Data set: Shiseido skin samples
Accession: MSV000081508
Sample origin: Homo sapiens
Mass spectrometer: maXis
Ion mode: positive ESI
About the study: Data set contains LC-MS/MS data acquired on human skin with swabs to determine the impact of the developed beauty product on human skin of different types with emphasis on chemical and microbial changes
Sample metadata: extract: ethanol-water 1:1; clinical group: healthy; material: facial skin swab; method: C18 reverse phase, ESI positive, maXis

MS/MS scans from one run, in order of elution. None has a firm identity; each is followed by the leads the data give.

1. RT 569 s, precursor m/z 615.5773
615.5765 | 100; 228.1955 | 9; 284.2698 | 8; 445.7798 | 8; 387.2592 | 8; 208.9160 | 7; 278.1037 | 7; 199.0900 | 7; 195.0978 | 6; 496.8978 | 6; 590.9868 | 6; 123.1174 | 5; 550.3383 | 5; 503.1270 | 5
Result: Composition C38H76N2NaO2+; not identified further. Another ion of the same compound would help confirm this.

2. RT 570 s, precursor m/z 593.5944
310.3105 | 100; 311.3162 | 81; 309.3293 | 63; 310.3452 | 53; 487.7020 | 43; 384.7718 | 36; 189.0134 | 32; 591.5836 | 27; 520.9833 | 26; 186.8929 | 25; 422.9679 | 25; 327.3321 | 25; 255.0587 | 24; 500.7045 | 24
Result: Tentative composition C38H77N2O2+.

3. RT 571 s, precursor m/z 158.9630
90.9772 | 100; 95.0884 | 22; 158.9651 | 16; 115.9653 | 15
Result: Probably not a sample metabolite as such: salt cluster ion, C2H2O4Na3+. A better scan would help confirm this. (p = 0.94)

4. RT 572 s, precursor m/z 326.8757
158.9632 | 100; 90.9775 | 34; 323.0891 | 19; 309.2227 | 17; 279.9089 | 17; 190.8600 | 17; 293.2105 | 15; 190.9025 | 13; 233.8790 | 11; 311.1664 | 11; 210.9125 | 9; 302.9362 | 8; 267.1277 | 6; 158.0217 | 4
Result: Likely inorganic or metal-containing ion. A better scan would help confirm this. (p = 0.66)

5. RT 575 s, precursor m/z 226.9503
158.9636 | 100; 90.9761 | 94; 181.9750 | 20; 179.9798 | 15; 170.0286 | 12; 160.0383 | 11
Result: Probably not a sample metabolite as such: salt cluster ion, C3HO4F3Na3+. A better scan would help confirm this. (p = 0.95)

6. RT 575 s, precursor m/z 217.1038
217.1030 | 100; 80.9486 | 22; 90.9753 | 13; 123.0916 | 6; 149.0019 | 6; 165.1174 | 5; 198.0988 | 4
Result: Likely inorganic or metal-containing ion. A better scan would help confirm this. (p = 0.76)

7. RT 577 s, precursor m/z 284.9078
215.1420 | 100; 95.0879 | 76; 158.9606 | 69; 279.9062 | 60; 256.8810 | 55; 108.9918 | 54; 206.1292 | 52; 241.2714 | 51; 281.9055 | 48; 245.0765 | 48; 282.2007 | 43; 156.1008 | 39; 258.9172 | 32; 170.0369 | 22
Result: Likely inorganic or metal-containing ion. A better scan would help confirm this. (p = 0.59)

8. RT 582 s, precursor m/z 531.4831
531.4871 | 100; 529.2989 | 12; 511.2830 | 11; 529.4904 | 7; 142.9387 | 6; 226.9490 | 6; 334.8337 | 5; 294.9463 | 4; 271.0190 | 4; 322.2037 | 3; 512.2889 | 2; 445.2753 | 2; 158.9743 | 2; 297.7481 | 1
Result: Composition C32H64N2NaO2+; not identified further. Another ion of the same compound would help confirm this.

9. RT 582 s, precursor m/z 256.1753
239.1489 | 100 [C10H23O6+]; 167.0833 | 22; 152.1036 | 21; 214.1245 | 15; 207.0419 | 5
Result: [M+NH4]+ of C10H22O6, probably pentaethylene glycol, OCCOCCOCCOCCOCCO. A better scan would help confirm this. (p = 0.82).
Structure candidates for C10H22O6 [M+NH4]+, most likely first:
- pentaethylene glycol, OCCOCCOCCOCCOCCO: 82%
- something else: 18%

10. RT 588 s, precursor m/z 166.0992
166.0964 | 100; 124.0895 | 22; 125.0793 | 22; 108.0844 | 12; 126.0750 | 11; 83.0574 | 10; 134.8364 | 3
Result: Tentative composition C8H12N3O+. A better scan would help confirm this.

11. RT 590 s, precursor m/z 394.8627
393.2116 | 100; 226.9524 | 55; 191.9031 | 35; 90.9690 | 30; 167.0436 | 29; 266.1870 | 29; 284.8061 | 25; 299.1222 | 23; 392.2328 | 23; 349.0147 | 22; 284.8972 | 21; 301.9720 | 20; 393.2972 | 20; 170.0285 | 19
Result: Probably not a sample metabolite as such: salt cluster ion, C3H7O8Cl2Na5K+. A better scan would help confirm this. (p = 0.94)

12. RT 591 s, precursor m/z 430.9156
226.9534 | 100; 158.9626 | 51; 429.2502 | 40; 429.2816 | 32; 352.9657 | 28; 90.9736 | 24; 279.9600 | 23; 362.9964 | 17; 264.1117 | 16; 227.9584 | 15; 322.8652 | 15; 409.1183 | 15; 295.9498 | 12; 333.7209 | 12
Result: Likely inorganic or metal-containing ion. A better scan would help confirm this. (p = 0.55)

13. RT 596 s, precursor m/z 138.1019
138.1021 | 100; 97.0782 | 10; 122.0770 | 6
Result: Tentative composition C7H12N3+. A better scan would help confirm this.

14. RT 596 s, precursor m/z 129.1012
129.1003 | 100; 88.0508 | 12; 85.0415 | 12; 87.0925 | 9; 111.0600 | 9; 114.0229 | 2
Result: By mass alone: 87.0925 C4H11N2+.

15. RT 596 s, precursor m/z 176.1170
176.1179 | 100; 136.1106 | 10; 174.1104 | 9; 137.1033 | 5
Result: Composition C10H14N3+; not identified further. A better scan would help confirm this.

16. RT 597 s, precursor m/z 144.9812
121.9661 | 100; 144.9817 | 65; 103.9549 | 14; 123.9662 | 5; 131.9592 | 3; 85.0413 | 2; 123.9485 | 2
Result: Likely inorganic or metal-containing ion. (p = 0.80)

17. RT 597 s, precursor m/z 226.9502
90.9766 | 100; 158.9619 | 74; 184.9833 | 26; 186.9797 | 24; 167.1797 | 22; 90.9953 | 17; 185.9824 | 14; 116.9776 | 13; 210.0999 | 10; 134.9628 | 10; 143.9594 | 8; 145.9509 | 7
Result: Probably not a sample metabolite as such: salt cluster ion, C3HO4F3Na3+. A better scan would help confirm this. (p = 0.95)

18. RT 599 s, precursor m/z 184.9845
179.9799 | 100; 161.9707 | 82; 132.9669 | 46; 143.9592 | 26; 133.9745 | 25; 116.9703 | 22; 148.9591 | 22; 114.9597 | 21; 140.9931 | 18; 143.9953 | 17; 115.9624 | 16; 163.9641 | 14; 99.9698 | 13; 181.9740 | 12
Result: Likely inorganic or metal-containing ion. A better scan would help confirm this. (p = 0.78)

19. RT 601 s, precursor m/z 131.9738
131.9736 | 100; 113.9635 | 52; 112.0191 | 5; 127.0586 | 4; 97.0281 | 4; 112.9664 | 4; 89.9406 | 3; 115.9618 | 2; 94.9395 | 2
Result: Likely inorganic or metal-containing ion. A better scan would help confirm this. (p = 0.71)
